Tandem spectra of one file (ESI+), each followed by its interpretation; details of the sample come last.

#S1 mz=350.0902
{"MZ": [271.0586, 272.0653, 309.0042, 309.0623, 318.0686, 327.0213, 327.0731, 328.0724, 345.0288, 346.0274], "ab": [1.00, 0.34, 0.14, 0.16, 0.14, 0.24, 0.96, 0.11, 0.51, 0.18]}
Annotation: Best ion formula, uncertain: C16H17ClN3O4+. Some main peaks are unassigned, so the spectrum may be mixed. Retention 165 s.

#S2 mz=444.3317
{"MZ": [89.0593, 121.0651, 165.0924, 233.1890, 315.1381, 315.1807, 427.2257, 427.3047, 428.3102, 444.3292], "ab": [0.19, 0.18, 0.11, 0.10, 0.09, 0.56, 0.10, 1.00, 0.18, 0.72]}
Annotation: [M+NH4]+ of C24H42O6, probably CC(C)(C)CC(C)(C)c1ccc(OCCOCCOCCOCCOCCO)cc1. Class: Benzene and substituted derivatives. This scan alone may not settle the call. Confidence 0.70. Retention 449 s.
Structure candidates for C24H42O6 [M+NH4]+, most likely first: CC(C)(C)CC(C)(C)c1ccc(OCCOCCOCCOCCOCCO)cc1, p=70%; CCCCCC(C)(C)c1ccc(OCCOCCOCCOCCOCCO)cc1, p=5%; other, p=25%
Assigned peaks: 121.0651 = C8H9O+; 233.1890 = C16H25O+ (piece *CCOc1ccc(C(C)(C)CC(C)(C)C)cc1); 315.1807 = C16H27O6+ (piece *c1ccc(OCCOCCOCCOCCOCCO)cc1); 427.3047 = C24H43O6+ (NH3 lost); 444.3292 = C24H46NO6+ precursor

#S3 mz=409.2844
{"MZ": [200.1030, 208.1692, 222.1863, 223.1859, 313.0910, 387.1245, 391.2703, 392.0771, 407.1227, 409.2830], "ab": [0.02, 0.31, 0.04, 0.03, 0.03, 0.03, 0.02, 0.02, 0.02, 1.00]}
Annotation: Ion C26H37N2O2+, likely [M+H]+ of C26H36N2O2; structure open. Class: Quinolizidines. Confidence 0.82. Retention 170 s.
Structure candidates for C26H36N2O2 [M+H]+, most likely first: CC1=C(CC23CCCC4CC(C)CC(C(CO)C2)N43)CC2CCC(=O)c3ccc1n32, p=20%; CC1=C(CC23CCCC4CC(C)CC(CC(O)C2)N43)CC2CCC(=O)c3ccc1n32 (in silico), p=3%; CC1=C(CC23CCCC4CC(CO)CC(CCC2)N43)CC2CCC(=O)c3ccc1n32 (in silico), p=3%; other, p=74%
Assigned peaks: 208.1692 = C13H22NO+; 222.1863 = C14H24NO+; 391.2703 = C26H35N2O+ (H2O lost); 409.2830 = C26H37N2O2+ precursor

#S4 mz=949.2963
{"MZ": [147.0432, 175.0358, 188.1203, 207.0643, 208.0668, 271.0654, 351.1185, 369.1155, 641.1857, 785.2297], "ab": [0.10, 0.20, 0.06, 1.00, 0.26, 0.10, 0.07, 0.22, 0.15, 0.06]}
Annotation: Best ion formula, uncertain: C44H53O23+. Confidence 0.67. Retention 181 s.
Assigned peaks: 147.0432 = C9H7O2+; 207.0643 = C11H11O4+; 271.0654 = C8H15O10+; 351.1185 = C28H15+; 369.1155 = C17H21O9+

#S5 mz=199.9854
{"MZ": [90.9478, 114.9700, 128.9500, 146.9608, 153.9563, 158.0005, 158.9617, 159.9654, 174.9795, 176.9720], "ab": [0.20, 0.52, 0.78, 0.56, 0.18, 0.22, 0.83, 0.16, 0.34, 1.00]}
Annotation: Likely inorganic or metal-containing ion. This scan alone may not settle the call. Confidence 0.78. Retention 901 s.

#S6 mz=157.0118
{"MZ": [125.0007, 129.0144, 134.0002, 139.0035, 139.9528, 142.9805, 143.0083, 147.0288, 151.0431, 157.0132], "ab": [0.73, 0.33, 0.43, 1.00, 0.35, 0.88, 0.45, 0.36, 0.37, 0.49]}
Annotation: Best ion formula, uncertain: C6H5O5+. Another ion of the same compound would help confirm this. Some main peaks are unassigned, so the spectrum may be mixed. Retention 22 s.

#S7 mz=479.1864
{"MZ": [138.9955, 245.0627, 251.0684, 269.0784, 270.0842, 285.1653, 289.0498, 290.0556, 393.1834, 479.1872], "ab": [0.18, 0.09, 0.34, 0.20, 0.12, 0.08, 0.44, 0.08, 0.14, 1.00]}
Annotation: Precursor loses C3H2O3 to 393.1834. Retention 205 s.

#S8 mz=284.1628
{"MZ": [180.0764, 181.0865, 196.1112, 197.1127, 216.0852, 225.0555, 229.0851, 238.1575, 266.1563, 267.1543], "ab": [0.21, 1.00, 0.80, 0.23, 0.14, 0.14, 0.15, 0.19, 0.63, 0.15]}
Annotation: Ion C18H22NO2+, likely [M+H]+ of C18H21NO2; structure open. Some main peaks are unassigned, so the spectrum may be mixed. Retention 349 s.

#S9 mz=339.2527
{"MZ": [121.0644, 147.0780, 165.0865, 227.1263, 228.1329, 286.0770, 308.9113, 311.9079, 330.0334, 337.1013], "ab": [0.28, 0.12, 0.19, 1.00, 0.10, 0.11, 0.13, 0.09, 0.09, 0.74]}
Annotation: Best ion formula, uncertain: C20H35O4+. Retention 446 s.

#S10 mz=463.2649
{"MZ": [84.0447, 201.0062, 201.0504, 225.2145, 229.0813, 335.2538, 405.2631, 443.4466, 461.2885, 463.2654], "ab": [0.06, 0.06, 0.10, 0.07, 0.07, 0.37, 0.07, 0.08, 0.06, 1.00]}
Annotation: By mass alone: 84.0447 C4H6NO+. Often a marker: 84.0447 (glutamate or glutamine fragment); isomers are possible. Retention 451 s.

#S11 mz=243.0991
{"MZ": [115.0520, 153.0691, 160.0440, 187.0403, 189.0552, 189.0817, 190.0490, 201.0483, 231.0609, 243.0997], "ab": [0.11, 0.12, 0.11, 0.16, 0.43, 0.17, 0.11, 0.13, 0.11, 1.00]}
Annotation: The ion is C15H15O3+. This scan alone may not settle the call. Retention 514 s.

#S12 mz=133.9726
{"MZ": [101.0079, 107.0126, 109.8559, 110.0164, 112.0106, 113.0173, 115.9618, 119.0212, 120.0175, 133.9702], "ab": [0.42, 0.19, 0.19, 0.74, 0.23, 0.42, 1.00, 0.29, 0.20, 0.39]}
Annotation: Best ion formula, uncertain: C3H4NOS2+. Some main peaks are unassigned, so the spectrum may be mixed. Retention 578 s.

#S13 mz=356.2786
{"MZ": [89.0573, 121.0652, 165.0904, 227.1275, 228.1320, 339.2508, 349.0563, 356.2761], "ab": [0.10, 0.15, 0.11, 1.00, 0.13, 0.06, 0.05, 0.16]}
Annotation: [M+NH4]+ of C20H34O4, probably CC(C)(C)CC(C)(C)c1ccc(OCCOCCOCCO)cc1. Class: Benzene and substituted derivatives. Confidence 0.74. Retention 446 s.
Structure candidates for C20H34O4 [M+NH4]+, most likely first: CC(C)(C)CC(C)(C)c1ccc(OCCOCCOCCO)cc1, p=74%; other, p=26%
Assigned peaks: 121.0652 = C8H9O+; 165.0904 = C10H13O2+; 227.1275 = C12H19O4+ (piece *c1ccc(OCCOCCOCCO)cc1); 339.2508 = C20H35O4+ (NH3 lost); 356.2761 = C20H38NO4+ precursor

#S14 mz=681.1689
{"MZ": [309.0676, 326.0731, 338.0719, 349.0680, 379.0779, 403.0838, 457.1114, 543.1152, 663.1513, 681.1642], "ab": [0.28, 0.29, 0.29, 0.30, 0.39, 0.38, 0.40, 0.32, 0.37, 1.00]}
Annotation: Best ion formula, uncertain: C30H33O18+. Confidence 0.60. Retention 128 s.
Assigned peaks: 349.0680 = C20H13O6+; 379.0779 = C21H15O7+; 403.0838 = C16H19O12+; 457.1114 = C23H21O10+; 663.1513 = C30H31O17+ (H2O lost); 681.1642 = C30H33O18+ precursor

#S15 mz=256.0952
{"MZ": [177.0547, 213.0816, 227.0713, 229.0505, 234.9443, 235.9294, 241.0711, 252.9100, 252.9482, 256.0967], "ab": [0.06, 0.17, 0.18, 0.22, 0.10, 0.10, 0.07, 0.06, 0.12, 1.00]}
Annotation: The ion is C15H14NO3+. This scan alone may not settle the call. Retention 333 s.

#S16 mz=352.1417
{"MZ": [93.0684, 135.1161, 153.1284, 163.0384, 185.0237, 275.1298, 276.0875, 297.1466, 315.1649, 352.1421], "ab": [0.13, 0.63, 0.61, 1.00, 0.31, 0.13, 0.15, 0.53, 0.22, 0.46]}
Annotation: By mass alone: 153.1284 C10H17O+. Formula candidates: C17H23ClN3O3+ (80% of fragment height). Retention 264 s.

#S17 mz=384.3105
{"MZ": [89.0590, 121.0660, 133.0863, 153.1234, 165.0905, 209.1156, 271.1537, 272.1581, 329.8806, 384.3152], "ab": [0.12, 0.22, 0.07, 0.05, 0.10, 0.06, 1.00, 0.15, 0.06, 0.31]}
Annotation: The ion is C22H42NO4+. Some main peaks are unassigned, so the spectrum may be mixed. Retention 446 s.

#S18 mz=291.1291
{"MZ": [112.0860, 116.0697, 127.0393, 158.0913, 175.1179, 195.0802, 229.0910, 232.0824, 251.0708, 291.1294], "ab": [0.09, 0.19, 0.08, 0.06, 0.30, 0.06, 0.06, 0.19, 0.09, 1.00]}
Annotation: By mass alone: 116.0697 C5H10NO2+. Retention 18 s.

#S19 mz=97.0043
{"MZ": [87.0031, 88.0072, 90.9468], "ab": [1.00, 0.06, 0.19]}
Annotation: Best ion formula, uncertain: CH6O3P+. Some main peaks are unassigned, so the spectrum may be mixed. Retention 900 s.

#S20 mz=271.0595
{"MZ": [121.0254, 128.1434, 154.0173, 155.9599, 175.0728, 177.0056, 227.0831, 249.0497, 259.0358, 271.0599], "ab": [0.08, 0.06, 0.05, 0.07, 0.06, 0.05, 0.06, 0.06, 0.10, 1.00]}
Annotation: Best ion formula, uncertain: C15H11O5+. Another ion of the same compound would help confirm this. Retention 238 s.

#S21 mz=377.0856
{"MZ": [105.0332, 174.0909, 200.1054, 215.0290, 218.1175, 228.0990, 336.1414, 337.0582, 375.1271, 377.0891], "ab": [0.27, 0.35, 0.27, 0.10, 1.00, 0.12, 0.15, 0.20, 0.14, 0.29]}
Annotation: The ion is C16H18NaO9+. Another ion of the same compound would help confirm this. Some main peaks are unassigned, so the spectrum may be mixed. Retention 93 s.

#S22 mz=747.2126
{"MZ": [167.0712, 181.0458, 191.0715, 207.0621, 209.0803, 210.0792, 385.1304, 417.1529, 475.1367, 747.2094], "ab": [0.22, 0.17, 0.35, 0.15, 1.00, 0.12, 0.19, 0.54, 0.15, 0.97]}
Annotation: [M+Na]+ of C33H40O18; probably Melitidin, CC1OC(OC2C(Oc3cc(O)c4c(c3)OC(c3ccc(O)cc3)CC4=O)OC(COC(=O)CC(C)(O)CC(=O)O)C(O)C2O)C(O)C(O)C1O or a near isomer. Another ion of the same compound would help confirm this. Confidence 0.74. Retention 187 s.
Assigned peaks: 167.0712 = C9H11O3+; 181.0458 = C7H10NaO4+; 191.0715 = C11H11O3+; 207.0621 = C9H12NaO4+; 209.0803 = C11H13O4+; 475.1367 = C25H24NaO8+; 747.2094 = C33H40NaO18+ precursor

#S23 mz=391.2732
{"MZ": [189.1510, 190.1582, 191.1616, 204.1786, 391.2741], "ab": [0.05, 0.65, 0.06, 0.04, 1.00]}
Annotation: Best ion formula, uncertain: C26H35N2O+. This scan alone may not settle the call. Confidence 0.70. Retention 207 s.
Assigned peaks: 190.1582 = C13H20N+; 391.2741 = C26H35N2O+ precursor

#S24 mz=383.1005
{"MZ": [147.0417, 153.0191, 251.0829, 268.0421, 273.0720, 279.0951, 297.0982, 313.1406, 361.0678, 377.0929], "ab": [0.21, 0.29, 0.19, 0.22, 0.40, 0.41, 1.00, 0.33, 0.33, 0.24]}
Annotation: Precursor loses C3H2O3 to 297.0982. Retention 177 s.

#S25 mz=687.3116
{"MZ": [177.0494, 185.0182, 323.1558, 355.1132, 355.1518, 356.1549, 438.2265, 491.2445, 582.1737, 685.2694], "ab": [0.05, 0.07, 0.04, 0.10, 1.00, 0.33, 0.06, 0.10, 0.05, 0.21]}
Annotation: [2M+Na]+ of C19H24O5; best candidate, uncertain: Marmin, CC(=CCOc1ccc2ccc(=O)oc2c1)CCC(O)C(C)(C)O. Another ion of the same compound would help confirm this. Confidence 0.58. Retention 265 s.
Assigned peaks: 491.2445 = C30H35O6+

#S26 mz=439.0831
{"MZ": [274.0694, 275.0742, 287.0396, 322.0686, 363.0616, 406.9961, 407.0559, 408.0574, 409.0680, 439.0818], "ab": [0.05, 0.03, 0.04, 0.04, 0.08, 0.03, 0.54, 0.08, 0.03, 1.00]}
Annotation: Ion C17H20NaO12+, likely [M+Na]+ of C17H20O12; structure open. This scan alone may not settle the call. Confidence 0.89. Retention 149 s.
Assigned peaks: 287.0396 = C11H11O9+; 407.0559 = C16H16NaO11+ (CH4O lost); 439.0818 = C17H20NaO12+ precursor

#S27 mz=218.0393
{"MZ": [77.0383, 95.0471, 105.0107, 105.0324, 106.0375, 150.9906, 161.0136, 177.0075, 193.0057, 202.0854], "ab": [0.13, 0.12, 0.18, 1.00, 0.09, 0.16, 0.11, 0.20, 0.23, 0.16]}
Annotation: By mass alone: 77.0383 C6H5+. Retention 83 s.

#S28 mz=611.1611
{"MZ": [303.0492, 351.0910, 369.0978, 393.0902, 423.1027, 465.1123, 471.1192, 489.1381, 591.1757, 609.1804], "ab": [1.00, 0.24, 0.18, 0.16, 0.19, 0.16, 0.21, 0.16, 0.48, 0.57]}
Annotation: Best ion formula, uncertain: C27H31O16+. Confidence 0.86. Retention 141 s.
Assigned peaks: 303.0492 = C15H11O7+; 351.0910 = C13H19O11+; 369.0978 = C20H17O7+; 393.0902 = C11H21O15+; 489.1381 = C24H25O11+

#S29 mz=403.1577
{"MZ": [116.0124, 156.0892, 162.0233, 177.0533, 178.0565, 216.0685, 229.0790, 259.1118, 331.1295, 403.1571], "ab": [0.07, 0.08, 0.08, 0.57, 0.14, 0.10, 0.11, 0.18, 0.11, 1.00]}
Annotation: Unknown. Retention 96 s.

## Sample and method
Source: Citrus sinensis
Acquired on: maXis 4G
Study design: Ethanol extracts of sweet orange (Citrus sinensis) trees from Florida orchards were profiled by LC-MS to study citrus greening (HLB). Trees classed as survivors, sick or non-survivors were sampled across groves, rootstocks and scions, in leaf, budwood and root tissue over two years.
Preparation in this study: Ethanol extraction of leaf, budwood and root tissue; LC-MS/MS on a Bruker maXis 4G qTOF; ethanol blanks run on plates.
Material: Leaf
Health: Sick
Genotype: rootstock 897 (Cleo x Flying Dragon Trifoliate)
Strain: Ruby Red scion
Disease rating: 4.5
Setting: orchard grove
Extract: ethanol
Data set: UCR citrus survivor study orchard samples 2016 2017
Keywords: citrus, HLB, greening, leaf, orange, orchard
